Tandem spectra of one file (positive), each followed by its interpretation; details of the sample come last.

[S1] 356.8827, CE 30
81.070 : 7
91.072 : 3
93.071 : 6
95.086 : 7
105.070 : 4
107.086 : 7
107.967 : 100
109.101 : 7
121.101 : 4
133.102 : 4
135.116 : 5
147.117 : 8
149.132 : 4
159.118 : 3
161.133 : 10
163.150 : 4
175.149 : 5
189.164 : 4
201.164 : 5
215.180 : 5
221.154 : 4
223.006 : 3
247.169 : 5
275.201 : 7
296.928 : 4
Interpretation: Low-mass fragments fit 147.117 C11H15+, 135.116 C10H15+, 109.101 C8H13+, 107.086 C8H11+, 95.086 C7H11+, 81.070 C6H9+. No confident formula. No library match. The spectrum may be mixed. It comes off at 978 s.

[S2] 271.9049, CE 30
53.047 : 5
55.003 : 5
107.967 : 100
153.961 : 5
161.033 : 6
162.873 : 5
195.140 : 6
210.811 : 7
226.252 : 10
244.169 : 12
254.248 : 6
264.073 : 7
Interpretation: Likely inorganic or metal-containing ion. This scan alone may not settle the call. It comes off at 982 s.

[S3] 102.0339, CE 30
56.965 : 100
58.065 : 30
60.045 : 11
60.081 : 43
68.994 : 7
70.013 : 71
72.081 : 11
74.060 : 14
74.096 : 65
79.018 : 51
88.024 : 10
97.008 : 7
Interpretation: No confident formula. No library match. The spectrum may be mixed. It comes off at 984 s.

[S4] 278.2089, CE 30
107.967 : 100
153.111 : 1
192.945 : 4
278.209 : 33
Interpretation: Ion formula C15H29NNaO2+; adduct and structure open. This ion alone may not settle the call. Some main peaks are unassigned, so the spectrum may be mixed. The spectrum may be mixed. It comes off at 970 s.

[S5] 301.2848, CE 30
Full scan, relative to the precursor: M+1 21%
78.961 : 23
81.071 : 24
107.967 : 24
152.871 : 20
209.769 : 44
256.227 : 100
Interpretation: Ion formula probably C17H37N2O2+. This scan alone may not settle the call. It comes off at 971 s.
Peak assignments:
256.227: C15H30NO2+ (loss of C2H7N)
81.071: C6H9+

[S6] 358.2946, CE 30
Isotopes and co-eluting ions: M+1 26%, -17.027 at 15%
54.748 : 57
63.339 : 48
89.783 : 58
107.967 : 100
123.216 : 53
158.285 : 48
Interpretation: Ion formula probably C20H40NO4+. This scan alone may not settle the call. Some main peaks are unassigned, so the spectrum may be mixed. It comes off at 977 s.

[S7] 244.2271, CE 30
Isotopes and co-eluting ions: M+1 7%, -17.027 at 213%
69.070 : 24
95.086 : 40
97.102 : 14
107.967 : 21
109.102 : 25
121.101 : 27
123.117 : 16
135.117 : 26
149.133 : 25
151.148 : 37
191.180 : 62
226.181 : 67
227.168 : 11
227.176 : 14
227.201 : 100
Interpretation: Ion C14H30NO2+, likely [M+NH4]+ of C14H26O2; structure open. It comes off at 973 s.
Peak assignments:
227.201: C14H27O2+ (loss of NH3)
191.180: C14H23+ (loss of 2 H2O + NH3)
151.148: C11H19+ (loss of C3H11NO2)
149.133: C11H17+ (loss of C3H13NO2)
123.117: C9H15+
121.101: C9H13+
109.102: C8H13+
97.102: C7H13+
95.086: C7H11+
69.070: C5H9+

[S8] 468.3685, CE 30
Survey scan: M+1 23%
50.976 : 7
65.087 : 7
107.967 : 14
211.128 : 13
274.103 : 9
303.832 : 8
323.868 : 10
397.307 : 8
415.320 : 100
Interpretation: Ion formula probably C27H50NO5+. It comes off at 982 s.
Peak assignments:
415.320: C27H43O3+ (loss of 2 H2O + NH3)
Possible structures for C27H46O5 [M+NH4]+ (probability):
CCCC1C(O)C2C(CC(O)C3(C)C(C(C)CCC(=O)O)CCC23)C2(C)CCC(O)CC12, p=0.04
CCC1C(O)C2C3CCC(C(CO)CC(C)C(=O)O)C3(C)CCC2C2(C)CCC(O)CC12 (in silico), p=0.04
CCC1C(O)C2C3CCC(C(C)CCCC(=O)O)C3(C)CC(O)C2C2(C)CCC(O)CC12, p=0.03
not listed, p=0.89

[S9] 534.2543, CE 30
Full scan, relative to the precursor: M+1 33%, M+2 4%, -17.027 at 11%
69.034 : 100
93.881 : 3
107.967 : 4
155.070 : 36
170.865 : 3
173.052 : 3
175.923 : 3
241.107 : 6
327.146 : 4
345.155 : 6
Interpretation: Ion C24H40NO12+, likely [M+NH4]+ of C24H36O12; structure open. It comes off at 979 s.
Peak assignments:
345.155: C16H25O8+
241.107: C12H17O5+
155.070: C8H11O3+
69.034: C4H5O+
Possible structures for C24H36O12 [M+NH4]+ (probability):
CC1CC(=O)OC(C)CC(=O)OC(C)CC(=O)OC(C)CC(=O)OC(C)CC(=O)OC(C)CC(=O)O1, p=0.41
not listed, p=0.59

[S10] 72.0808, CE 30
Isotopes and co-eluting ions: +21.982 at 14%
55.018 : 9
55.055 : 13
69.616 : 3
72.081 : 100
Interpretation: Ion formula C4H10N+; adduct and structure open. This scan alone may not settle the call. It comes off at 977 s.
Peak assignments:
72.081: C4H10N+ precursor
55.055: C4H7+ (loss of NH3)

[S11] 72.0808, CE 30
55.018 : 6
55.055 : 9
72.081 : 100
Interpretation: Ion formula C4H10N+; adduct and structure open. It comes off at 983 s.
Peak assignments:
72.081: C4H10N+ precursor
55.055: C4H7+ (loss of NH3)

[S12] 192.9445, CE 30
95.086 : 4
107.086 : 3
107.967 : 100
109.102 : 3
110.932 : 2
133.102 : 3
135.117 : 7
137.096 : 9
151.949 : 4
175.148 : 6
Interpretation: No confident formula. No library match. It comes off at 973 s.

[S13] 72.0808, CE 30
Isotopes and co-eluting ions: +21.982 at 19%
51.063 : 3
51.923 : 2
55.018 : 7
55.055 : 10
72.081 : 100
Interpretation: Ion formula C4H10N+; adduct and structure open. It comes off at 972 s.

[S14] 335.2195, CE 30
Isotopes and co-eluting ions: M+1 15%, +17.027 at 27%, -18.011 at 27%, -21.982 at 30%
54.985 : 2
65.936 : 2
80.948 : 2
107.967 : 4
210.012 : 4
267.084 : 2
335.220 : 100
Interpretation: Ion formula probably C18H32NaO4+. This ion alone may not settle the call. It comes off at 975 s.

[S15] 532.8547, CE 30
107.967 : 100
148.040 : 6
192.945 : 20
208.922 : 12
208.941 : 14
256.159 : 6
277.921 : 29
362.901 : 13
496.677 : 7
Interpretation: Likely inorganic or metal-containing ion. It comes off at 978 s.

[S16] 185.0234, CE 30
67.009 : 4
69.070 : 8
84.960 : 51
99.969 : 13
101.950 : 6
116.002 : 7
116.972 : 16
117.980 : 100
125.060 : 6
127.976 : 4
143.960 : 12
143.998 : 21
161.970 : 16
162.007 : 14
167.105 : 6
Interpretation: Likely inorganic or metal-containing ion. The spectrum may be mixed. It comes off at 978 s.

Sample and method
Acquired on: Thermo Q Exactive Orbitrap
Study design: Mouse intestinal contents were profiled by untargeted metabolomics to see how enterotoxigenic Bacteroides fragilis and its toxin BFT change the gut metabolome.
Run type: pooled QC
Sample: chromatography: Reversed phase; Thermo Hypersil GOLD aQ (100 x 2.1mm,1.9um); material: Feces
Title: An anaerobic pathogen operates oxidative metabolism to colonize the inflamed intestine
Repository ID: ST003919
